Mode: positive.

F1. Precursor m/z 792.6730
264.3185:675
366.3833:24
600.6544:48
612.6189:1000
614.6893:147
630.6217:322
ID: Ion formula probably C48H90NO7+. Observed at 23.7 min.

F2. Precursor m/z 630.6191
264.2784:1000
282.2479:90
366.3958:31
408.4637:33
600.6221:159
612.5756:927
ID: The ion is C42H80NO2+. This scan alone may not settle the call. Some main peaks are unassigned, so the spectrum may be mixed. Observed at 23.7 min.

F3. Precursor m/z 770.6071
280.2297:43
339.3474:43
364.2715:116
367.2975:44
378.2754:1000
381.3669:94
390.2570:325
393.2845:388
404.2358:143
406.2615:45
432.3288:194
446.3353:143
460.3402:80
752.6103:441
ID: Ion formula probably C44H85NO7P+. Observed at 23.7 min.

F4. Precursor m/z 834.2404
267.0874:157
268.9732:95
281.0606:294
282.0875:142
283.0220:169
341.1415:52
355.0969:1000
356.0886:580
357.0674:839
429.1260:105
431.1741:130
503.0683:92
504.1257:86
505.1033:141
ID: Likely siloxane background ion. This scan alone may not settle the call. Estimated probability 0.93. Observed at 23.7 min.

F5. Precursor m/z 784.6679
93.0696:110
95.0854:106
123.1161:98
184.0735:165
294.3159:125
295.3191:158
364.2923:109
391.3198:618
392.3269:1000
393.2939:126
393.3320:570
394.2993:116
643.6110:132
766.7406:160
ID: Ion formula probably C46H90NO8+. This scan alone may not settle the call. Observed at 23.7 min.

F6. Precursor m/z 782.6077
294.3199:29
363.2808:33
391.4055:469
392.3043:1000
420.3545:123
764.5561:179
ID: Ion formula probably C45H85NO7P+. This scan alone may not settle the call. Observed at 23.7 min.

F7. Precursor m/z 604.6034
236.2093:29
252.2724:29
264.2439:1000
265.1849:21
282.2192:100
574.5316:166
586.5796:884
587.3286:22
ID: The ion is C40H78NO2+. This scan alone may not settle the call. Some main peaks are unassigned, so the spectrum may be mixed. Observed at 23.8 min.

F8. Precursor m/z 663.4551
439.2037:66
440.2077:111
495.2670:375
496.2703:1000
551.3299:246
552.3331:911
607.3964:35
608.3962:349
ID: [M+H]+ of C42H63O4P, probably Tris(2,4-di-tert-butylphenyl)phosphate, CC(C)(C)c1ccc(OP(=O)(Oc2ccc(C(C)(C)C)cc2C(C)(C)C)Oc2ccc(C(C)(C)C)cc2C(C)(C)C)c(C(C)(C)C)c1. Observed at 23.8 min.

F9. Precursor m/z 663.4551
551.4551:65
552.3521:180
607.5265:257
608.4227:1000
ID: The ion is C42H64O4P+. This scan alone may not settle the call. Observed at 23.8 min.

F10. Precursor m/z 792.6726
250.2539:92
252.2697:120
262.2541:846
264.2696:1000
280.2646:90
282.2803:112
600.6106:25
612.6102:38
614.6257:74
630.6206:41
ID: A weak lead: HexCer 42:2;O2, C48H91NO8, [M+H-H2O]+. Estimated probability 0.60. Observed at 23.8 min.
Peaks: 250.2539 = C17H32N+; 252.2697 = C17H34N+; 262.2541 = C18H32N+; 264.2696 = C18H34N+; 280.2646 = C18H34NO+; 282.2803 = C18H36NO+; 614.6257 = C42H80NO+ loss of C6H10O6; 630.6206 = C42H80NO2+ loss of C6H10O5

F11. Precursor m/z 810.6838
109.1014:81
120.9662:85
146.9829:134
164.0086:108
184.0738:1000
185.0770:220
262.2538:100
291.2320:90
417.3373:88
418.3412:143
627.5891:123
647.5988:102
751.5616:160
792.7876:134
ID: Small ions: 109.1014 C8H13+. Formula: undetermined. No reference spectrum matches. Observed at 23.8 min.

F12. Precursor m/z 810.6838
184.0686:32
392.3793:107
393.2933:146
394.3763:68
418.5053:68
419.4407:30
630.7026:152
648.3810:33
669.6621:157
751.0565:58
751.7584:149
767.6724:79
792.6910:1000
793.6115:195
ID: Ion formula probably C48H92NO8+. This scan alone may not settle the call. Some main peaks are unassigned, so the spectrum may be mixed. Observed at 23.8 min.

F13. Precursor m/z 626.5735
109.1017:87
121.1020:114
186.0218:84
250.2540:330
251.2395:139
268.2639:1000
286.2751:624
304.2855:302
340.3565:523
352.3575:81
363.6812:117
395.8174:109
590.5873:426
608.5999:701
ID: Ion formula probably C38H76NO5+. This scan alone may not settle the call. Estimated probability 0.73. Observed at 23.8 min.
Peaks: 109.1017 = C8H13+; 121.1020 = C9H13+; 250.2540 = C17H32N+; 268.2639 = C17H34NO+; 286.2751 = C17H36NO2+; 304.2855 = C17H38NO3+; 352.3575 = C23H46NO+

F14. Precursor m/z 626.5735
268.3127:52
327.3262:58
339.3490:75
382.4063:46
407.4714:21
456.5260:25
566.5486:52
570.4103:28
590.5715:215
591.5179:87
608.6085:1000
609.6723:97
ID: Ion formula probably C38H76NO5+. Some main peaks are unassigned, so the spectrum may be mixed. Observed at 23.8 min.

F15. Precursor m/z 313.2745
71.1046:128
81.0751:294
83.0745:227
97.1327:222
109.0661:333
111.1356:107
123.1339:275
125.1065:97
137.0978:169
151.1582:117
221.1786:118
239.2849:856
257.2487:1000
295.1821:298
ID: Ion formula probably C19H37O3+. Some main peaks are unassigned, so the spectrum may be mixed. Observed at 23.8 min.

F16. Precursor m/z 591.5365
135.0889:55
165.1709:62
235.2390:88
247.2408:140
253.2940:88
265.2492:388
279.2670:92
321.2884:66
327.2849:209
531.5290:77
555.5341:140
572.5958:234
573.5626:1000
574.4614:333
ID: Ion formula probably C38H71O4+. Some main peaks are unassigned, so the spectrum may be mixed. Observed at 23.9 min.

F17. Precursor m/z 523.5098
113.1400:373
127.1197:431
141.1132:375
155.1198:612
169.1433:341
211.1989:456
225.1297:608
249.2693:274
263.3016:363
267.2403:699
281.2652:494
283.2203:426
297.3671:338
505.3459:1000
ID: Ion formula probably C34H67O3+. Another ion of the same compound would help confirm this. Observed at 23.9 min.

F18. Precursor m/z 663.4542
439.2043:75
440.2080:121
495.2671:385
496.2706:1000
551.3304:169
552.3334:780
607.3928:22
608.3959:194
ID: [M+H]+ of C42H63O4P, probably Tris(2,4-di-tert-butylphenyl)phosphate, CC(C)(C)c1ccc(OP(=O)(Oc2ccc(C(C)(C)C)cc2C(C)(C)C)Oc2ccc(C(C)(C)C)cc2C(C)(C)C)c(C(C)(C)C)c1. Observed at 23.9 min.

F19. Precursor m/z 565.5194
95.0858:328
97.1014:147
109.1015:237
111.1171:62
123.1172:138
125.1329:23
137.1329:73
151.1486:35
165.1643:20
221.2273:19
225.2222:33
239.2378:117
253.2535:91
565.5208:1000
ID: Ion formula probably C36H69O4+. Observed at 24.0 min.
Peaks: 95.0858 = C7H11+; 97.1014 = C7H13+; 109.1015 = C8H13+; 111.1171 = C8H15+; 123.1172 = C9H15+; 125.1329 = C9H17+; 137.1329 = C10H17+; 151.1486 = C11H19+; 165.1643 = C12H21+; 221.2273 = C16H29+; 225.2222 = C15H29O+; 239.2378 = C16H31O+; 253.2535 = C17H33O+; 565.5208 = C36H69O4+ precursor

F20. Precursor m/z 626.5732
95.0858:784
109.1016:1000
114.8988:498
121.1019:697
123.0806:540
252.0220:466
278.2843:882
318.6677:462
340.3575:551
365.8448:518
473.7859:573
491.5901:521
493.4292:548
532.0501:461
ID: Ion formula probably C38H76NO5+. Observed at 24.0 min.

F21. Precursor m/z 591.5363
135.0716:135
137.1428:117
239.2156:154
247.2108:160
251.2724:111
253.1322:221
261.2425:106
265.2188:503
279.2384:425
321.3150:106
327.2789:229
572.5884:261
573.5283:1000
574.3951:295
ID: The ion is C38H71O4+. Observed at 24.0 min.

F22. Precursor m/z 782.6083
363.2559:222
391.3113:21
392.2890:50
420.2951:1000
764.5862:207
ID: Ion formula probably C45H85NO7P+. Estimated probability 0.61. Observed at 24.0 min.
Peaks: 363.2559 = C22H35O4+

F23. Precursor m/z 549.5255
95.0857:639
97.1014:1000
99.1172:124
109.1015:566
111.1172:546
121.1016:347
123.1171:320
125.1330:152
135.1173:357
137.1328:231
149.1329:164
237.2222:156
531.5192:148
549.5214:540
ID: Tentative formulas, best first: C36H69O3+, score 0.81. If C36H69O3+: assigned ions: 237.2222 C16H29O+, 149.1329 C11H17+, 137.1328 C10H17+, 135.1173 C10H15+, 125.1330 C9H17+, 123.1171 C9H15+, 121.1016 C9H13+, 111.1172 C8H15+, 109.1015 C8H13+, 99.1172 C7H15+, 97.1014 C7H13+, 95.0857 C7H11+. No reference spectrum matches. Observed at 24.0 min.

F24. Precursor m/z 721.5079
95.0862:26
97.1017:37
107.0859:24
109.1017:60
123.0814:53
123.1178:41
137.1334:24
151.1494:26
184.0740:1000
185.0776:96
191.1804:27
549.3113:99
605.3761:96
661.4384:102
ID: Small ions: 123.0814 C8H11O+, 109.1017 C8H13+. Formula: undetermined. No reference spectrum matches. Observed at 24.0 min.

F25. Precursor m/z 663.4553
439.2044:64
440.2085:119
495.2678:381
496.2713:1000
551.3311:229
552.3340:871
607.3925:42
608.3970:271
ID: [M+H]+ of C42H63O4P, probably Tris(2,4-di-tert-butylphenyl)phosphate, CC(C)(C)c1ccc(OP(=O)(Oc2ccc(C(C)(C)C)cc2C(C)(C)C)Oc2ccc(C(C)(C)C)cc2C(C)(C)C)c(C(C)(C)C)c1. Observed at 24.1 min.

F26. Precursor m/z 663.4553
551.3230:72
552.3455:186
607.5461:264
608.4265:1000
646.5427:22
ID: The ion is C42H64O4P+. This scan alone may not settle the call. Observed at 24.1 min.

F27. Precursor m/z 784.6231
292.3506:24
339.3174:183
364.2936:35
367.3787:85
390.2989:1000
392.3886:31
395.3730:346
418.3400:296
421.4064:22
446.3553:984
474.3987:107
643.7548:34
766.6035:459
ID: Ion formula probably C45H87NO7P+. Observed at 24.1 min.

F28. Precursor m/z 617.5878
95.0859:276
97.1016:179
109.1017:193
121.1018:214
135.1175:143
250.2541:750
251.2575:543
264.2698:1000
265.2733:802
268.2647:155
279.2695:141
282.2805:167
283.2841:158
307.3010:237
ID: Small ions: 135.1175 C10H15+, 121.1018 C9H13+, 109.1017 C8H13+, 97.1016 C7H13+, 95.0859 C7H11+. Formula: undetermined. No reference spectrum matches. Observed at 24.2 min.

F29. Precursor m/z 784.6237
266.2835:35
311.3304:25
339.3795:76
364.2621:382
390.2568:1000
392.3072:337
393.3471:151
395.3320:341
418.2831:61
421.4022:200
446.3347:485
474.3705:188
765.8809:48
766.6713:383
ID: A weak lead: PE 40:1, C45H88NO8P, [M+H-H2O]+. Estimated probability 0.51. Observed at 24.2 min.
Peaks: 364.2621 = C18H39NO4P+; 474.3705 = C26H53NO4P+

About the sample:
Species: Homo sapiens
Acquired on: LTQ Orbitrap Velos
Treatment: mock infection
Strain: HEK293T-ACE2
Time: 24 h
Material: cells
Dataset: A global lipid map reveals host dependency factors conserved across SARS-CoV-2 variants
